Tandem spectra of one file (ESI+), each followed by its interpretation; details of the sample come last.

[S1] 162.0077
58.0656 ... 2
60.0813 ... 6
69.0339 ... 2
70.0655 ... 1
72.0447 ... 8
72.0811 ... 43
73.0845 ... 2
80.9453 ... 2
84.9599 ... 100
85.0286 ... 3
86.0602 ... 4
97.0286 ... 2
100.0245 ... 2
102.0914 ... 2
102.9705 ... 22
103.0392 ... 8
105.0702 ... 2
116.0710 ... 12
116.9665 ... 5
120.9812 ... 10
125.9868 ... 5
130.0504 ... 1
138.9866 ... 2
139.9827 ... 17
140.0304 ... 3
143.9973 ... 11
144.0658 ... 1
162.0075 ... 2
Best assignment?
Reads as inorganic or metal-containing ion. (p = 0.80). It comes off at 87 s.

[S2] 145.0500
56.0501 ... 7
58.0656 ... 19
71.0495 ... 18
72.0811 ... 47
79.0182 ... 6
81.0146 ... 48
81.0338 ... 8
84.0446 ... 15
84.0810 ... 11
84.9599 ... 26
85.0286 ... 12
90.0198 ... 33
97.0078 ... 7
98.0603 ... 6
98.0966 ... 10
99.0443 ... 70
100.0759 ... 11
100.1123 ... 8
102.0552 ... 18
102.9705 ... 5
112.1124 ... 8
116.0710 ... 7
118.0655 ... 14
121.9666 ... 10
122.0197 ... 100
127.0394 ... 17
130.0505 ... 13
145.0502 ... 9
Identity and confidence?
Losses from the precursor: H2O to 127.0394, CH2O2 to 99.0443, C2H4O2 to 85.0286, C2H2O3 to 71.0495. Fragments with one fitting formula: 127.0394 C6H7O3+, 99.0443 C5H7O2+, 71.0495 C4H7O+. It comes off at 87 s.

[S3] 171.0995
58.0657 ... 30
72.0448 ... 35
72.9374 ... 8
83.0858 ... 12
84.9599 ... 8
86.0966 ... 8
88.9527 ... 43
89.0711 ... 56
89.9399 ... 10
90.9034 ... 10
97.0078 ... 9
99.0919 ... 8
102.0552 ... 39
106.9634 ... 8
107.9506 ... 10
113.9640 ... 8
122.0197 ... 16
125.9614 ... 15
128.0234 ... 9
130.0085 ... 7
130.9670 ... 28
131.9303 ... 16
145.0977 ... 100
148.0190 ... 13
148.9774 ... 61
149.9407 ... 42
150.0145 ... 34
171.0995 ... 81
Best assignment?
Ion formula probably C7H16NaO3+. This ion alone may not settle the call. Much of the strong signal is not assigned to this ion. It comes off at 88 s.

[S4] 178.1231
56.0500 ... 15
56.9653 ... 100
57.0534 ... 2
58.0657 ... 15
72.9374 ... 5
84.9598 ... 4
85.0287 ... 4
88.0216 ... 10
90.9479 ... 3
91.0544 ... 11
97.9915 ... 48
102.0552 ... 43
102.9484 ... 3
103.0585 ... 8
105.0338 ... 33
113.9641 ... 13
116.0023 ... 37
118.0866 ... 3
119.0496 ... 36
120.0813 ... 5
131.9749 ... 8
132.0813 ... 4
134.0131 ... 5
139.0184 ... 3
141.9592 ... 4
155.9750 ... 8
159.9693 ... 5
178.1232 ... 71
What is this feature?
Ion formula probably C11H16NO+. The call may need more than this one scan. Much of the strong signal is not assigned to this ion. It comes off at 88 s.

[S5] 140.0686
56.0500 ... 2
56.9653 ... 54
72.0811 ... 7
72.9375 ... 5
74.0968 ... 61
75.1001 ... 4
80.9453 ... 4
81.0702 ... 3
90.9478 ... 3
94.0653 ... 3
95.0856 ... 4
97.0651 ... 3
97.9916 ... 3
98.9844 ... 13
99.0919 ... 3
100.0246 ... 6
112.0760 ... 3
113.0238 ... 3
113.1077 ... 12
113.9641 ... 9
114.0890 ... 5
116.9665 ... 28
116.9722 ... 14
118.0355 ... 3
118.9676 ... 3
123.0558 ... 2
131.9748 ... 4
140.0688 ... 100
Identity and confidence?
Ion formula probably C5H11NNaO2+. This ion alone may not settle the call. Much of the strong signal is not assigned to this ion. It comes off at 89 s.

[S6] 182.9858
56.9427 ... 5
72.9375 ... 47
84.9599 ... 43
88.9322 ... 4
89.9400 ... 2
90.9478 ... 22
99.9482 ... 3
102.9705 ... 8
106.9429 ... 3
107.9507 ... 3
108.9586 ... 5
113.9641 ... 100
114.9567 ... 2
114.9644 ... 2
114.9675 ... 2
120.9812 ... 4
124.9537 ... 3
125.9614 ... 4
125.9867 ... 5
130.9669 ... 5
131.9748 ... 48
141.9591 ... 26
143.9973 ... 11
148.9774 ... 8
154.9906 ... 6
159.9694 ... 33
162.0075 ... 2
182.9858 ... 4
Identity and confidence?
Reads as inorganic or metal-containing ion. (p = 0.80). It comes off at 89 s.

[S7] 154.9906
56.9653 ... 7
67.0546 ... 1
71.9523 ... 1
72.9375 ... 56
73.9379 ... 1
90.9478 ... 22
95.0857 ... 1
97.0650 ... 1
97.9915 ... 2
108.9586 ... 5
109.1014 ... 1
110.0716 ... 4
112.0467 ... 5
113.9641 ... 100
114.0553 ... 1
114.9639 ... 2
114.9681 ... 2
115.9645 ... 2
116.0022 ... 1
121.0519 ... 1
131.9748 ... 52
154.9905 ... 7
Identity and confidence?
Reads as inorganic or metal-containing ion. (p = 0.80). It comes off at 90 s.

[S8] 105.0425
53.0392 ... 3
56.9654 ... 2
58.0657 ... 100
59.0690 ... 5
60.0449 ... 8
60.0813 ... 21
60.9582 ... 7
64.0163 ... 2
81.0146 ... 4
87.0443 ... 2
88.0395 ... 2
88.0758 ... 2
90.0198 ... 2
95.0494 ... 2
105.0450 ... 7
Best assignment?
Ion formula C4H6N2Na+; adduct and structure open. This ion alone may not settle the call. It comes off at 91 s.

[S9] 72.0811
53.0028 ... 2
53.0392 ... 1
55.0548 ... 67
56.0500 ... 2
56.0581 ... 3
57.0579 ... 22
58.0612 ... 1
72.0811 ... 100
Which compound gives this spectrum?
Likely formula C4H9N ([M+H]+, ion C4H10N+). (p = 0.86). It comes off at 91 s.

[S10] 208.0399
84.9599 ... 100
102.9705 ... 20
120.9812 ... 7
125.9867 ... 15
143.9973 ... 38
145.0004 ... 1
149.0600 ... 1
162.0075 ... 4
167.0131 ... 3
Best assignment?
Reads as calcium adduct ion (CaC7H10N3O2+). (p = 0.80). It comes off at 92 s.

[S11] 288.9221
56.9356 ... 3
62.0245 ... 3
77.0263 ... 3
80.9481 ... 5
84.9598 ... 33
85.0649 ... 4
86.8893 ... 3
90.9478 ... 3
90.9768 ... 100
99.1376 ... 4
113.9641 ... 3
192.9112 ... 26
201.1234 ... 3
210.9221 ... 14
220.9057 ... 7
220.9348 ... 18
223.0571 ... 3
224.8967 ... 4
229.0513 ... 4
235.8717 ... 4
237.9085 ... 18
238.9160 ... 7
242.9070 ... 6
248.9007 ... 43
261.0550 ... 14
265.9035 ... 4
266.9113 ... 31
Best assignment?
Reads as inorganic or metal-containing ion. (p = 0.80). It comes off at 92 s.

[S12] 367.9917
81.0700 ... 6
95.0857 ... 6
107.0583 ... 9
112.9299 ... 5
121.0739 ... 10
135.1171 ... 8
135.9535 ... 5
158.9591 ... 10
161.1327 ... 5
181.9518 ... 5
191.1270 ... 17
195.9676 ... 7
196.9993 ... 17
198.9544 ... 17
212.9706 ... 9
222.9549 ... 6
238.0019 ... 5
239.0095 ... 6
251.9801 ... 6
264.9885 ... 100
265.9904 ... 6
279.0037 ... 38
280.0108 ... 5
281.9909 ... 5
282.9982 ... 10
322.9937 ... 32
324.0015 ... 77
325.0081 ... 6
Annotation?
Reads as metal adduct ion. A better scan would help confirm this. (p = 0.77). It comes off at 92 s.

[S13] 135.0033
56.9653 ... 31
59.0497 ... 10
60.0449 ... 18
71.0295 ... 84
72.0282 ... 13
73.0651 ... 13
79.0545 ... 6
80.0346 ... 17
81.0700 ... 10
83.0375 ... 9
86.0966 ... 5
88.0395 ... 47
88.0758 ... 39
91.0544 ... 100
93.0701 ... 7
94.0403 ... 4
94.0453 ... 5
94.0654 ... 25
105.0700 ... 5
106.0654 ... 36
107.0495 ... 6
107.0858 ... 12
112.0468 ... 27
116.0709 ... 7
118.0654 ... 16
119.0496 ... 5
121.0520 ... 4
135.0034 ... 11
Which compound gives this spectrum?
Ion formula C2H3N2O5+; adduct and structure open. May be an in-source fragment. Much of the strong signal is not assigned to this ion. It comes off at 92 s.

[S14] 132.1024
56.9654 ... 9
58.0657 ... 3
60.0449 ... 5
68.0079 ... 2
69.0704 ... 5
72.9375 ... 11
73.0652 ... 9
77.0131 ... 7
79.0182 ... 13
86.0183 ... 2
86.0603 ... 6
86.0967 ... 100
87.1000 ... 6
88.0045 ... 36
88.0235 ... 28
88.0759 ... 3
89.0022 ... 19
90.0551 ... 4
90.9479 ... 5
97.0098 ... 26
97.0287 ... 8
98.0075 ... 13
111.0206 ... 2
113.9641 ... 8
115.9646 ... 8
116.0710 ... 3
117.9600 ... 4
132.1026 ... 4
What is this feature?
Assigned ions: 86.0967 C5H12N+, 73.0652 C4H9O+. Tentatively Leucine, CC(C)CC(N)C(=O)O or a related isomer (C6H13NO2, [M+H]+). Much of the strong signal is not assigned to this ion. It comes off at 94 s.

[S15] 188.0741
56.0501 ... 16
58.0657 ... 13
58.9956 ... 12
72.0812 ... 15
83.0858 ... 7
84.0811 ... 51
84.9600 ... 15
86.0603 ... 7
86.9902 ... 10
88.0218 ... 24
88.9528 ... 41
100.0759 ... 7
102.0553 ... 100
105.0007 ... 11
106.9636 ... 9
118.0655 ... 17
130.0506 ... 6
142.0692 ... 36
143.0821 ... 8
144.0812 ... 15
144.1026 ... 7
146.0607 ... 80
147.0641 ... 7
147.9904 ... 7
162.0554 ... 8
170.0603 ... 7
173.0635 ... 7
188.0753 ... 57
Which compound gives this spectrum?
Main product ions: 142.0692 C7H12NS+, 102.0553 C4H8NO2+, 84.0811 C5H10N+. Likely formula C8H13NO2S ([M+H]+, ion C8H14NO2S+). Class: Carboxylic acids and derivatives. (p = 0.83). It comes off at 95 s.
Ranked candidates for C8H13NO2S [M+H]+: CCCCC1=NC(C(=O)O)CS1 (in silico): 0.14; CC(C)CC1=NC(C(=O)O)CS1: 0.12; 2-butan-2-yl-4,5-dihydro-1,3-thiazole-4-carboxylic acid, CCC(C)C1=NC(C(=O)O)CS1: 0.09; not listed: 0.65

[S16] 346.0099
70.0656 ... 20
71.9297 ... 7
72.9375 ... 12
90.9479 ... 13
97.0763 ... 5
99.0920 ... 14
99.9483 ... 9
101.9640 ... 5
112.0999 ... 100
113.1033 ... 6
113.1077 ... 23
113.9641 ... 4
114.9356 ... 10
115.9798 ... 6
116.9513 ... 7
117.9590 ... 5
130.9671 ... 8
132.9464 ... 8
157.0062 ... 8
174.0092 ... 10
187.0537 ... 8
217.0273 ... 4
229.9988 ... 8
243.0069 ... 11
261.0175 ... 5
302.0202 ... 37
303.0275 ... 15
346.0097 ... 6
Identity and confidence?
Reads as iron adduct ion (FeC10H14N2O8+). (p = 0.61). It comes off at 95 s.

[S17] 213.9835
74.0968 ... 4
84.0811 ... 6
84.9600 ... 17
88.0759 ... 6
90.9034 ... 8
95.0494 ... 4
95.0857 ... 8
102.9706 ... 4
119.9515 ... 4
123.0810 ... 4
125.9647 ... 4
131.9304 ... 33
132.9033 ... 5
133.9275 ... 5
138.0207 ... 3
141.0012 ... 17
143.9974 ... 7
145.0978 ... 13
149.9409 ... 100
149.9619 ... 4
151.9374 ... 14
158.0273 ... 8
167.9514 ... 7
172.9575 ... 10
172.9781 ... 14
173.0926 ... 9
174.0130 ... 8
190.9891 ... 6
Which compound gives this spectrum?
Reads as inorganic or metal-containing ion. (p = 0.80). It comes off at 95 s.

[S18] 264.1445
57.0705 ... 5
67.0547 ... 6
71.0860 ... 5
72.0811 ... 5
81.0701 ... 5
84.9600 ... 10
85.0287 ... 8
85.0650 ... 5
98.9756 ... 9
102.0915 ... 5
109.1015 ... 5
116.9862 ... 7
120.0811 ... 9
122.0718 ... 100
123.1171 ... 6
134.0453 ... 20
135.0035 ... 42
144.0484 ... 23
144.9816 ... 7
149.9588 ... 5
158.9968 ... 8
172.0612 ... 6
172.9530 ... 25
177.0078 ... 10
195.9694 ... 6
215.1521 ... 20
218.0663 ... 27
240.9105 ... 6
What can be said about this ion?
Ion formula probably C11H22NO6+. The call may need more than this one scan. It comes off at 96 s.

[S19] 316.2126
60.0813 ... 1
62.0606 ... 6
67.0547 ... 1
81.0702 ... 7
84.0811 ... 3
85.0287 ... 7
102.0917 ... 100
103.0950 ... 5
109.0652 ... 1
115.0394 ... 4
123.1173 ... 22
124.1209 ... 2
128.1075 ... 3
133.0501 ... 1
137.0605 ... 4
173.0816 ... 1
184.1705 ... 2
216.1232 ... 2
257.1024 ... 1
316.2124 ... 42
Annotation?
Fragments: 123.1173 C9H15+, 102.0917 C5H12NO+, 81.0702 C6H9+. Likely formula C16H29NO5 ([M+H]+, ion C16H30NO5+). (p = 0.84). It comes off at 99 s.
Ranked candidates for C16H29NO5 [M+H]+: CC1(C)CC(OC(=O)CCCC(=O)O)CC(C)(C)N1CCO (in silico): 0.05; COC(=O)CCC(=O)OCCN1C(C)(C)CC(O)CC1(C)C: 0.03; COC(=O)CCC(=O)OC1CC(C)(C)N(CCO)C(C)(C)C1 (in silico): 0.03; not listed: 0.89

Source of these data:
Sample origin: Mus musculus
Mass spectrometer: Q Exactive
Preparation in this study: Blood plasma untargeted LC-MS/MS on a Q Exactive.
Material: blood plasma
Time: 10 weeks
Data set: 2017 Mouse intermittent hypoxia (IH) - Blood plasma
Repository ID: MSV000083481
